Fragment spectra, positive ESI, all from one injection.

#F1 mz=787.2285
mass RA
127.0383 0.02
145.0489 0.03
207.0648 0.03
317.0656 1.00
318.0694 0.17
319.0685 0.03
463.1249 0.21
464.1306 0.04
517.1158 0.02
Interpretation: Likely formula C34H42O21 ([M+H]+, ion C34H43O21+). Likely class: Flavonoids. (p = 0.96). RT 217 s.
Chance of each structure for C34H42O21 [M+H]+: COc1cc(-c2oc3cc(OC4OC(C)C(O)C(O)C4O)cc(O)c3c(=O)c2OC2OC(CO)C(O)C(O)C2OC2OC(CO)C(O)C(O)C2O)ccc1O 13% | other 87%
Assigned peaks: 463.1249 C22H23O11+ | 317.0656 C16H13O7+

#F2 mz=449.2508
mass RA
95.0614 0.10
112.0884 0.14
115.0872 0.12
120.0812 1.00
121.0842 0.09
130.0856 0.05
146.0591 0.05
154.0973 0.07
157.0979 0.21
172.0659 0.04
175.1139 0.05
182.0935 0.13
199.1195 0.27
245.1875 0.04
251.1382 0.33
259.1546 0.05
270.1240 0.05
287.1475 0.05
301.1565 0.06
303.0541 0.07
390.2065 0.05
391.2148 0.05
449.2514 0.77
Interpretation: Fragments with one fitting formula: 154.0973 C7H12N3O+, 120.0812 C8H10N+, 115.0872 C5H11N2O+. Possible markers: 120.0812 (phenylalanine immonium). RT 220 s.

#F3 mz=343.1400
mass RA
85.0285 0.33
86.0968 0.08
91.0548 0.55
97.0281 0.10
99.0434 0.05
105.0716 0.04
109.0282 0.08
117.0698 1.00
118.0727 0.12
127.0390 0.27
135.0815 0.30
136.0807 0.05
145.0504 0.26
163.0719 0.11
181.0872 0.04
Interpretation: Ion formula probably C16H23O8+. (p = 0.74). RT 222 s.
Assigned peaks: 145.0504 C6H9O4+ | 135.0815 C9H11O+ | 127.0390 C6H7O3+ | 117.0698 C9H9+ | 109.0282 C6H5O2+ | 99.0434 C5H7O2+ | 97.0281 C5H5O2+ | 91.0548 C7H7+ | 85.0285 C4H5O2+

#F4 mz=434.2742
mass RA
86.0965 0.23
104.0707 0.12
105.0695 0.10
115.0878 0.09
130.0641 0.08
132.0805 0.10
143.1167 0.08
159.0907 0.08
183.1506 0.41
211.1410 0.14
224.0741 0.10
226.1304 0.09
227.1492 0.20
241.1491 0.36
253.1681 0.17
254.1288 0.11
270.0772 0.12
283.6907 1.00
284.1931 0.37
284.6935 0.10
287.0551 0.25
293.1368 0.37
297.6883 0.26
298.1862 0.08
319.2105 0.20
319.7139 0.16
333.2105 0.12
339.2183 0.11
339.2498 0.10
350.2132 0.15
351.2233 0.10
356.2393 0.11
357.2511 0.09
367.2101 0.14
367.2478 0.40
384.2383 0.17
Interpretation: Fragments with one fitting formula: 132.0805 C9H10N+, 105.0695 C8H9+, 104.0707 C4H10NO2+, 86.0965 C5H12N+. Possible markers: 86.0965 (leucine or isoleucine immonium). RT 225 s.

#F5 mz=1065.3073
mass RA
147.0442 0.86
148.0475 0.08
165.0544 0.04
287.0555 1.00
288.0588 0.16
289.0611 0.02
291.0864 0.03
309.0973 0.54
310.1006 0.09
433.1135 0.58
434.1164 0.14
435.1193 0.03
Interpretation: Tentatively CC1OC(Oc2cc(O)c3c(=O)c(OC4OC(CO)C(O)C(O)C4OC4OC(COC(=O)C=Cc5ccc(O)cc5)C(O)C(O)C4OC4OC(CO)C(O)C(O)C4O)c(-c4ccc(O)cc4)oc3c2)C(O)C(O)C1O or a related isomer (C48H56O27, [M+H]+). Likely class: Flavonoids. (p = 0.52). RT 225 s.
Assigned peaks: 433.1135 C21H21O10+ | 309.0973 C15H17O7+ | 287.0555 C15H11O6+ | 165.0544 C9H9O3+ | 147.0442 C9H7O2+

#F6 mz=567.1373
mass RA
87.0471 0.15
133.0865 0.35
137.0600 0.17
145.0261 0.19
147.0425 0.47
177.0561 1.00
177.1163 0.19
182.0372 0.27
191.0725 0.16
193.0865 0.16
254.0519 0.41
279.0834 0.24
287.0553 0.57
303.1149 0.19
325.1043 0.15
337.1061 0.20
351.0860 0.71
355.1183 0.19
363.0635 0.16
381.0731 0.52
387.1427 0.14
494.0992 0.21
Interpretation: Fragments with one fitting formula: 137.0600 C8H9O2+, 133.0865 C6H13O3+. Possible markers: 133.0865 (polyethylene glycol unit). RT 230 s.

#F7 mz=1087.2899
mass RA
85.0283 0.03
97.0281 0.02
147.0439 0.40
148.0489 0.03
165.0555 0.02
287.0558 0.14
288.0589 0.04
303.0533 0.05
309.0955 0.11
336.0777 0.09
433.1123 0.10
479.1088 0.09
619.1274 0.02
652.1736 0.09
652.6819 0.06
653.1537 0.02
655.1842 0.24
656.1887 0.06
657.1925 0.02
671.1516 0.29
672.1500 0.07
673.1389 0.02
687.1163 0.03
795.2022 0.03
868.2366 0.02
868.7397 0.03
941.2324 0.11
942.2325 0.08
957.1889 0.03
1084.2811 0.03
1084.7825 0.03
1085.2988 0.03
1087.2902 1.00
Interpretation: Likely formula C48H56O27 ([M+Na]+, ion C48H56NaO27+). Likely class: Flavonoids. (p = 0.74). RT 232 s.
Assigned peaks: 1087.2902 C48H56NaO27+ precursor | 957.1889 C41H42NaO25+ | 941.2324 C42H46NaO23+ | 687.1163 C29H28NaO18+ | 655.1842 C27H36NaO17+ | 653.1537 C23H34NaO20+ | 619.1274 C26H28NaO16+ | 336.0777 C23H12O3+• | 309.0955 C13H18NaO7+ | 287.0558 C15H11O6+ | 165.0555 C9H9O3+ | 147.0439 C9H7O2+ | 97.0281 C5H5O2+ | 85.0283 C4H5O2+

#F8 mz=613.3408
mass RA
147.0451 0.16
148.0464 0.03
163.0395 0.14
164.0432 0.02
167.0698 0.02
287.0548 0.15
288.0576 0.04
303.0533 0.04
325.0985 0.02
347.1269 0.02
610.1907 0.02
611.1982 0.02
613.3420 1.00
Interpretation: The ion is C26H54NaO14+. Another ion of the same compound would help confirm this. RT 235 s.

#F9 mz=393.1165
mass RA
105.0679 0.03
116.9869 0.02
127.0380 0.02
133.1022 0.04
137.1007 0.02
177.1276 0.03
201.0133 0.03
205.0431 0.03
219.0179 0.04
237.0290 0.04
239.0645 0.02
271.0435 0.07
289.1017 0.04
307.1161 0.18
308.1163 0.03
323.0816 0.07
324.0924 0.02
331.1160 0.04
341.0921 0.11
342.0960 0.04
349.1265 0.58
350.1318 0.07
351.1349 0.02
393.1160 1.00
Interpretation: Precursor loses CO2 to 349.1265, C3H2O3 to 307.1161. RT 238 s.

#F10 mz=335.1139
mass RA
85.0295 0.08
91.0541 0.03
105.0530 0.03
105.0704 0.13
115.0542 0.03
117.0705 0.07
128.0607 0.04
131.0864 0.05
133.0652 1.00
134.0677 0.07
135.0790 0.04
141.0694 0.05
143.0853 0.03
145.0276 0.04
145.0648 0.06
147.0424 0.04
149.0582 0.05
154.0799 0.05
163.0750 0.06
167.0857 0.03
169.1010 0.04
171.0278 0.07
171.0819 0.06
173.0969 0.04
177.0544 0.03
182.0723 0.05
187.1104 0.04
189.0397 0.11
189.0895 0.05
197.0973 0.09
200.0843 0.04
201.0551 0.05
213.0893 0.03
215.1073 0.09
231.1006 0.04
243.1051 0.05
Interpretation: Fragments with one fitting formula: 117.0705 C9H9+, 105.0704 C8H9+. RT 238 s.

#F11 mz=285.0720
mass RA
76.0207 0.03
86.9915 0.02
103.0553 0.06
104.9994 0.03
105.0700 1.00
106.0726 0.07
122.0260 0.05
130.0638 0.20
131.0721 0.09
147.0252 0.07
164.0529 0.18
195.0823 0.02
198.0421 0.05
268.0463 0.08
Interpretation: Ranked ion formulas (unconfirmed): C11H13N2O7+ (score 0.78, explains 29%). The first would be C11H12N2O7 as [M+H]+. Under C11H13N2O7+: peaks explained: 268.0463 C11H10NO7+, 105.0700 C8H9+, 103.0553 C8H7+. RT 240 s.

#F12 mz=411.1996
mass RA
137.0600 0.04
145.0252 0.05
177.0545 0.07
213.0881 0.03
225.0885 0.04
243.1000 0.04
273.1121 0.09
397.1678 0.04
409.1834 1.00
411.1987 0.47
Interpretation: Ion formula probably C19H32NaO8+. RT 242 s.

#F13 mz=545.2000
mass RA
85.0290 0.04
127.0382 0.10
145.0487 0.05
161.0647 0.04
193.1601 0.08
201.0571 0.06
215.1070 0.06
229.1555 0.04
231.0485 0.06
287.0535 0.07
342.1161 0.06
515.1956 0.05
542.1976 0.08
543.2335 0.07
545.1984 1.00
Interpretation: Ion formula probably C26H34NaO11+. A better scan would help confirm this. (p = 0.81). RT 242 s.
Assigned peaks: 545.1984 C26H34NaO11+ precursor | 287.0535 C13H12NaO6+ | 231.0485 C7H12NaO7+ | 229.1555 C14H22NaO+ | 215.1070 C14H15O2+ | 145.0487 C6H9O4+ | 127.0382 C6H7O3+ | 85.0290 C4H5O2+

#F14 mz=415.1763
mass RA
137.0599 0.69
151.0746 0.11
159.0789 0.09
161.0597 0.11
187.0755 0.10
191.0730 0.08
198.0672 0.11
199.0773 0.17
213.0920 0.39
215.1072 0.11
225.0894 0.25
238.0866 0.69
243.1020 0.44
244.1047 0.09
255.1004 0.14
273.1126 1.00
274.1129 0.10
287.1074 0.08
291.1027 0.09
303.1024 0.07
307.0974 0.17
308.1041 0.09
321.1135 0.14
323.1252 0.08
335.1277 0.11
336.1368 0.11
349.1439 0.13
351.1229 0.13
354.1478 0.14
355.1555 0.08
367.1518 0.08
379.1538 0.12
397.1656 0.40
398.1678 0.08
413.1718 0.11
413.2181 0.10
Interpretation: Likely formula C23H26O7 ([M+H]+, ion C23H27O7+). (p = 0.83). RT 243 s.
Assigned peaks: 397.1656 C23H25O6+ (H2O lost) | 379.1538 C23H23O5+ (2 H2O lost) | 355.1555 C21H23O5+ (C2H4O2 lost) | 354.1478 C21H22O5+• | 351.1229 C21H19O5+ (C2H8O2 lost) | 349.1439 C22H21O4+ (CH6O3 lost) | 336.1368 C21H20O4+• | 335.1277 C21H19O4+ (C2H8O3 lost) | 321.1135 C20H17O4+ (C3H10O3 lost) | 303.1024 C20H15O3+ | 287.1074 C20H15O2+ | 273.1126 C16H17O4+ | 243.1020 C15H15O3+ | 215.1072 C14H15O2+ | 213.0920 C14H13O2+ | 198.0672 C13H10O2+• | 187.0755 C12H11O2+ | 161.0597 C10H9O2+ | 151.0746 C9H11O2+ | 137.0599 C8H9O2+

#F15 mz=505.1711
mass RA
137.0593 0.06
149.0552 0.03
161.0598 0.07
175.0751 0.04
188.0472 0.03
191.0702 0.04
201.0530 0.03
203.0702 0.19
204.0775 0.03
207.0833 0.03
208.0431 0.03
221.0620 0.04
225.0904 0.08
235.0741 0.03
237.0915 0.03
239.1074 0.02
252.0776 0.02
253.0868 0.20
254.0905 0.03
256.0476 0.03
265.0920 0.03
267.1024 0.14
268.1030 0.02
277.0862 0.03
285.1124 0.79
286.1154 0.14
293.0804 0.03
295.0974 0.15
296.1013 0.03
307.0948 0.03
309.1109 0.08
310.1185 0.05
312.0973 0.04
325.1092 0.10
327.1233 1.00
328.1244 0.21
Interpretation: Likely formula C25H28O11 ([M+H]+, ion C25H29O11+). (p = 0.87). RT 254 s.
Assigned peaks: 327.1233 C19H19O5+ | 295.0974 C18H15O4+ | 285.1124 C17H17O4+ | 267.1024 C17H15O3+ | 253.0868 C16H13O3+ | 225.0904 C15H13O2+ | 203.0702 C12H11O3+ | 161.0598 C10H9O2+ | 137.0593 C8H9O2+

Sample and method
Source given for the study: food metagenome
Acquired on: maXis
Material: Watercress_raw
Setting: solid material, frozen
Extract: ethanol-water (19:1)
Method: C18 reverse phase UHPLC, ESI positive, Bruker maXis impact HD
Food category: food_source_plant
Data set: GFOP - Food - Beverage - Data set 1
